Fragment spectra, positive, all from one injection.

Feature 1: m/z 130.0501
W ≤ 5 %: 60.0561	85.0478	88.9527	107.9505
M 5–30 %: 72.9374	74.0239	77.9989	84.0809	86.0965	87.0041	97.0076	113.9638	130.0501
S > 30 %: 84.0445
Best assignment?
Ion formula C5H8NO3+; adduct and structure open. May be an in-source fragment. Retention 2.0 min.

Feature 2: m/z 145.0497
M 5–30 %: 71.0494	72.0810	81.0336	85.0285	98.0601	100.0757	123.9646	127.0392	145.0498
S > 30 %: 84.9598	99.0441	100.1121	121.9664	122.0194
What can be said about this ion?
Ion formula C6H9O4+; adduct and structure open. Some main peaks are unassigned, so the spectrum may be mixed. Retention 2.0 min.

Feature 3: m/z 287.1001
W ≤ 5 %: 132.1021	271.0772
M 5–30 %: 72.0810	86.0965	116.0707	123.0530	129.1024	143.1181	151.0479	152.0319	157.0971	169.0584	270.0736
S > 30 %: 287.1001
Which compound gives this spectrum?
Likely Phenylacetylglutamine, NC(=O)CCC(NC(=O)Cc1ccccc1)C(=O)O (C13H16N2O4, [M+Na]+). Likely class: Carboxylic acids and derivatives. Retention 2.0 min.
Structure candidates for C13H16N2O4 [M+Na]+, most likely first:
  Phenylacetylglutamine, NC(=O)CCC(NC(=O)Cc1ccccc1)C(=O)O, p=0.88
  other, p=0.12
Annotated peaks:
  287.1001 = precursor
  270.0736 = C13H13NNaO4+ (loss of NH3)
  169.0584 = C5H10N2NaO3+
  157.0971 = C7H13N2O2+
  152.0319 = C5H7NNaO3+
  151.0479 = C5H8N2NaO2+
  129.1024 = C6H13N2O+
  123.0530 = C4H8N2NaO+
  116.0707 = C5H10NO2+
  86.0965 = C5H12N+
  72.0810 = C4H10N+

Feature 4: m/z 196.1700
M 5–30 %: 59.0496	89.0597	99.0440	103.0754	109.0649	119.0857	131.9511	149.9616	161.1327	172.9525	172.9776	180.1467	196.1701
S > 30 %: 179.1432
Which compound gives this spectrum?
Tentative composition C12H22NO+. Retention 2.0 min.
Structure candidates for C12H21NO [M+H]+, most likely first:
  3-Amino-5,7-dimethyl-1-adamantanol, CC12CC3(C)CC(N)(C1)CC(O)(C2)C3, p=0.10
  3-(1-aminoethyl)adamantan-1-ol, CC(N)C12CC3CC(CC(O)(C3)C1)C2, p=0.05
  other, p=0.85
Annotated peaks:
  196.1701 = precursor
  179.1432 = C12H19O+ (loss of NH3)
  161.1327 = C12H17+ (loss of H2O + NH3)
  119.0857 = C9H11+ (loss of C3H11NO)
  109.0649 = C7H9O+ (loss of C5H13N)
  59.0496 = C3H7O+

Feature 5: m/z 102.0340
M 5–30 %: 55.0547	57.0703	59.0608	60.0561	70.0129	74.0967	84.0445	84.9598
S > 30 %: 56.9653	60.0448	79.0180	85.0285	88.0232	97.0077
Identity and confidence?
No formula scored well. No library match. Retention 1.9 min.

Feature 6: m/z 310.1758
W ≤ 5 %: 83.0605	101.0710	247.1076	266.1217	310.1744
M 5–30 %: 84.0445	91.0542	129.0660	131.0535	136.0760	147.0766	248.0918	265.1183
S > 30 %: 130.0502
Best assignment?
Tentative composition C15H24N3O4+. Likely class: Carboxylic acids and derivatives. Retention 2.0 min.
Annotated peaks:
  310.1744 = precursor
  265.1183 = C13H17N2O4+ (loss of C2H7N)
  147.0766 = C5H11N2O3+
  136.0760 = C8H10NO+
  130.0502 = C5H8NO3+
  129.0660 = C5H9N2O2+
  91.0542 = C7H7+
  84.0445 = C4H6NO+

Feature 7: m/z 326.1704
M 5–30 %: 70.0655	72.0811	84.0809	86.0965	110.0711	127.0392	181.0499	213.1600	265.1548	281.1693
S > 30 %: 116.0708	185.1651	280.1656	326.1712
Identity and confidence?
Ion C15H24N3O5+, likely [M+H]+ of C15H23N3O5; structure open. Retention 2.0 min.
Annotated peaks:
  326.1712 = precursor
  280.1656 = C14H22N3O3+ (loss of CH2O2)
  265.1548 = C14H21N2O3+ (loss of CH3NO2)
  213.1600 = C11H21N2O2+
  185.1651 = C10H21N2O+
  181.0499 = C9H9O4+
  127.0392 = C6H7O3+
  116.0708 = C5H10NO2+
  110.0711 = C5H8N3+
  86.0965 = C5H12N+
  84.0809 = C5H10N+
  72.0811 = C4H10N+
  70.0655 = C4H8N+

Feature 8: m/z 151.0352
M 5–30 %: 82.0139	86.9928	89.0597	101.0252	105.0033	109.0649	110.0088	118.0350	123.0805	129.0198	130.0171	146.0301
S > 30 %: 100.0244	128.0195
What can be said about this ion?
Probably not a sample metabolite as such: magnesium adduct ion, MgC5H7N2O2+. Retention 2.0 min.

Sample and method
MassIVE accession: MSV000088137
